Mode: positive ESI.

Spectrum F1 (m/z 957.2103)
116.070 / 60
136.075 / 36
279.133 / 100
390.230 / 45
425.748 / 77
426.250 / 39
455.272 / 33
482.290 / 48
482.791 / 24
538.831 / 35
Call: By mass alone: 116.070 C5H10NO2+. No formula scored well. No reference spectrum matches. RT = 258 s

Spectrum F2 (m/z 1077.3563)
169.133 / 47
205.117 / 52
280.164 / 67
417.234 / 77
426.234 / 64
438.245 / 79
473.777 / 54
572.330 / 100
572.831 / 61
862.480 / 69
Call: By mass alone: 169.133 C9H17N2O+. No formula scored well. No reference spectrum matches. RT = 271 s

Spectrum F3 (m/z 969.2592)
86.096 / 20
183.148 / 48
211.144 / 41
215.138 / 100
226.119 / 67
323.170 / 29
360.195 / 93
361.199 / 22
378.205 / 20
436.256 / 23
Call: By mass alone: 86.096 C5H12N+. Often a marker: 86.096 (leucine or isoleucine immonium); isomers are possible. No formula scored well. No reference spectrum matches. RT = 294 s

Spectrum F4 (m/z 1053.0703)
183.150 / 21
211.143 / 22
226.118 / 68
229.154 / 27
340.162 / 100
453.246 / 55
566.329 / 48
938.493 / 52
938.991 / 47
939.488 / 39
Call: No formula scored well. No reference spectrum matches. RT = 293 s

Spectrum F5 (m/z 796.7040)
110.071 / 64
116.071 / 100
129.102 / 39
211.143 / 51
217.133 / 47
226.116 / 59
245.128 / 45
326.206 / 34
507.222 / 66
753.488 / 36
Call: By mass alone: 116.071 C5H10NO2+. No formula scored well. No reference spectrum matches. RT = 279 s

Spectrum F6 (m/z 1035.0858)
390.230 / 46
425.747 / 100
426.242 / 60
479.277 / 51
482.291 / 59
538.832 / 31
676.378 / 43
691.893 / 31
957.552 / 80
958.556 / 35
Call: No formula scored well. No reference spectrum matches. RT = 261 s

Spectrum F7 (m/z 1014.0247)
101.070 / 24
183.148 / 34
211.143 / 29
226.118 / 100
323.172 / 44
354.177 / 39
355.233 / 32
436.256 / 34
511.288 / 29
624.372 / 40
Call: By mass alone: 101.070 C4H9N2O+. No formula scored well. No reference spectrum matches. RT = 288 s

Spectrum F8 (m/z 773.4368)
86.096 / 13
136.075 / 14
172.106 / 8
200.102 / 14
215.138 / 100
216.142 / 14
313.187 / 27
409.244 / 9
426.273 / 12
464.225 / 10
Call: By mass alone: 86.096 C5H12N+. No formula scored well. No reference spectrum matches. RT = 257 s

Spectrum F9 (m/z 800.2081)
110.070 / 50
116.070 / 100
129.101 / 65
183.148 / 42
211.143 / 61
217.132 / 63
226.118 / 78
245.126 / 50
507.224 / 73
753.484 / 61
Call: By mass alone: 116.070 C5H10NO2+. No formula scored well. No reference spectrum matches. RT = 280 s

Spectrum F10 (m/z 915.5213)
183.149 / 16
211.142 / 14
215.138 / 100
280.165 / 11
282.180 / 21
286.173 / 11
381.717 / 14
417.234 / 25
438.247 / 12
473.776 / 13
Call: No formula scored well. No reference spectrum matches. RT = 277 s

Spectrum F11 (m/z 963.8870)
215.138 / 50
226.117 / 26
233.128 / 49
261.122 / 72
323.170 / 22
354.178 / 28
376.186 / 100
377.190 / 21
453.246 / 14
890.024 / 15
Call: No formula scored well. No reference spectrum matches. RT = 263 s

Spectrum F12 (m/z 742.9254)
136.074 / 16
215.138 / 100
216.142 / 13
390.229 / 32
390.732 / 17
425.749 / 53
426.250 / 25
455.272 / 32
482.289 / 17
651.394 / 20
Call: No formula scored well. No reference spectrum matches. RT = 261 s

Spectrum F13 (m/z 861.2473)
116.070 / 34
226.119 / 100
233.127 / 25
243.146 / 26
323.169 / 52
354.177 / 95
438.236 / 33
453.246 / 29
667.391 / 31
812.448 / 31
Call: By mass alone: 116.070 C5H10NO2+. No formula scored well. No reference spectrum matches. RT = 251 s

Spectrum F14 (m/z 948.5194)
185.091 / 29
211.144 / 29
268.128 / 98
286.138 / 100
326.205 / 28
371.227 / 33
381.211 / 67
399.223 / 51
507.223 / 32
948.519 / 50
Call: No formula scored well. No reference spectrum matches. RT = 286 s

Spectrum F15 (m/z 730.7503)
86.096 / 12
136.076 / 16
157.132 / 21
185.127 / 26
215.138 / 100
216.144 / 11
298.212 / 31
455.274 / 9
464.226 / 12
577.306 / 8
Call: By mass alone: 136.076 C8H10NO+, 86.096 C5H12N+. Often a marker: 136.076 (tyrosine immonium); isomers are possible. No formula scored well. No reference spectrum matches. RT = 259 s

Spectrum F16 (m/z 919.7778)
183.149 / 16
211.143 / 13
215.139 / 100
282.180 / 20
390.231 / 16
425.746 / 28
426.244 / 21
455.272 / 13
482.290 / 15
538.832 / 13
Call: No formula scored well. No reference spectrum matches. RT = 267 s

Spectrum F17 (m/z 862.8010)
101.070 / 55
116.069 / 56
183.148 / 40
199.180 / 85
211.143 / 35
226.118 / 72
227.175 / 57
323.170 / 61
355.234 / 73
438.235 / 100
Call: By mass alone: 116.069 C5H10NO2+, 101.070 C4H9N2O+. No formula scored well. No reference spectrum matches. RT = 257 s

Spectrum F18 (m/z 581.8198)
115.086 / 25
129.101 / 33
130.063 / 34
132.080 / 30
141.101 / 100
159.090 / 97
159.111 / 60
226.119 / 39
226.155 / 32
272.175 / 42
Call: By mass alone: 132.080 C9H10N+, 115.086 C5H11N2O+. No formula scored well. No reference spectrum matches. RT = 256 s

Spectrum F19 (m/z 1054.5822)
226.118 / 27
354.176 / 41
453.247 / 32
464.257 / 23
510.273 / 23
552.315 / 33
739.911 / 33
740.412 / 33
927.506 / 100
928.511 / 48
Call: No formula scored well. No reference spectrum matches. RT = 252 s

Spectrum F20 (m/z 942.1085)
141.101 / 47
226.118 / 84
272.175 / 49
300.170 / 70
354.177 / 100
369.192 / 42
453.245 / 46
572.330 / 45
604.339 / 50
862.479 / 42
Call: No formula scored well. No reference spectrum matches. RT = 272 s

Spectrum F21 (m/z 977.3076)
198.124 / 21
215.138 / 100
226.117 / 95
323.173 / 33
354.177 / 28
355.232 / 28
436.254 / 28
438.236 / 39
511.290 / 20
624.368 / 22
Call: No formula scored well. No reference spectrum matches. RT = 292 s

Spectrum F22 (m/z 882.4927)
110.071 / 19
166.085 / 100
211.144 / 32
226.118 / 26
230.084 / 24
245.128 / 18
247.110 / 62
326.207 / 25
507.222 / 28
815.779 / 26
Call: No formula scored well. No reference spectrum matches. RT = 279 s

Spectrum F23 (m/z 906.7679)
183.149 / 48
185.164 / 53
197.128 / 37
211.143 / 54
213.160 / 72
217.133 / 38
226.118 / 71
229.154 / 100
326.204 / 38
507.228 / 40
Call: No formula scored well. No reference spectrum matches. RT = 290 s

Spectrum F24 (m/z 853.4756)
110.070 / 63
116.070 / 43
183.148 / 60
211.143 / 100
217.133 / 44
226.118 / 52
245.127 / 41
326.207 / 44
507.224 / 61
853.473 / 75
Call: By mass alone: 116.070 C5H10NO2+. No formula scored well. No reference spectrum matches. RT = 283 s

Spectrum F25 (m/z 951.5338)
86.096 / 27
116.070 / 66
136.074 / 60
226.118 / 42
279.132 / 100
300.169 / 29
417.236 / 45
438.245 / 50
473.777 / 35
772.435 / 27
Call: By mass alone: 116.070 C5H10NO2+, 86.096 C5H12N+. Often a marker: 86.096 (leucine or isoleucine immonium); isomers are possible. No formula scored well. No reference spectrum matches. RT = 271 s

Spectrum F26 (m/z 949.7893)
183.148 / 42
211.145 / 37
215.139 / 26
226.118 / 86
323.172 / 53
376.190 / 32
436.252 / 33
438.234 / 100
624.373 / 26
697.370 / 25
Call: No formula scored well. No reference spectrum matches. RT = 293 s

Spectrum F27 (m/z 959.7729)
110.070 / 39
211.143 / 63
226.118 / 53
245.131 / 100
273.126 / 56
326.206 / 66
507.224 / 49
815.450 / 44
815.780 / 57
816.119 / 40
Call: No formula scored well. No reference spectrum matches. RT = 291 s

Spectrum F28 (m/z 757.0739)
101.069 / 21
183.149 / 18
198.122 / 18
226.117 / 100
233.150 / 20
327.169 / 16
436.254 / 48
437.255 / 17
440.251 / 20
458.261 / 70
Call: By mass alone: 101.069 C4H9N2O+. No formula scored well. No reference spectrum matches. RT = 264 s

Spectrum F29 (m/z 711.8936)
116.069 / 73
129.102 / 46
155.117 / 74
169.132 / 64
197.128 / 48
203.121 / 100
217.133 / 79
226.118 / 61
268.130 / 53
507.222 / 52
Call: By mass alone: 116.069 C5H10NO2+. No formula scored well. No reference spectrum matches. RT = 285 s

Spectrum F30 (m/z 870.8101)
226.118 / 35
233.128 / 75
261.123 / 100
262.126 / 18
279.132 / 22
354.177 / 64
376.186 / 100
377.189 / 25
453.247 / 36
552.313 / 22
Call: No formula scored well. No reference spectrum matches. RT = 265 s

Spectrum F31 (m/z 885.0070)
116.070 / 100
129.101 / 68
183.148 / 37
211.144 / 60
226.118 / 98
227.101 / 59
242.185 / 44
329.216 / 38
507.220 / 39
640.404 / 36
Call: By mass alone: 116.070 C5H10NO2+. No formula scored well. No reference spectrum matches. RT = 289 s

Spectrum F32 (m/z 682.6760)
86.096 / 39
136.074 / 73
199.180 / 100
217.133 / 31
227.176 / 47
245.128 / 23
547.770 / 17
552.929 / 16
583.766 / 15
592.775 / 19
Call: By mass alone: 86.096 C5H12N+. Often a marker: 86.096 (leucine or isoleucine immonium); isomers are possible. No formula scored well. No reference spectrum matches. RT = 282 s

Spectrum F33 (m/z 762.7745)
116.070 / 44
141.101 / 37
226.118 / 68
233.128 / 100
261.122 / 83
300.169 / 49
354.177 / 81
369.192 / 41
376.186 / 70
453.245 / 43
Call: By mass alone: 116.070 C5H10NO2+. No formula scored well. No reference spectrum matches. RT = 255 s

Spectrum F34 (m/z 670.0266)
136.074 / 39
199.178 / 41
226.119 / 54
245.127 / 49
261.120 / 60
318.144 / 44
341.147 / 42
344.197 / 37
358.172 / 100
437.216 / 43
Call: No formula scored well. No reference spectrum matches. RT = 283 s

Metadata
Sample origin: Homo sapiens
Acquired on: maXis
Preparation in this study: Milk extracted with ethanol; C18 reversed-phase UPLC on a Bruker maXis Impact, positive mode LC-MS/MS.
Study design: Human breast milk from mothers of late preterm infants was profiled by untargeted metabolomics.
Run details: extract: ethanol; material: breast milk; method: C18 RP-UPLC, positive mode, Bruker maXis Impact; clinical group: healthy
Keywords: SEED, untargeted metabolomics, human breast milk
MassIVE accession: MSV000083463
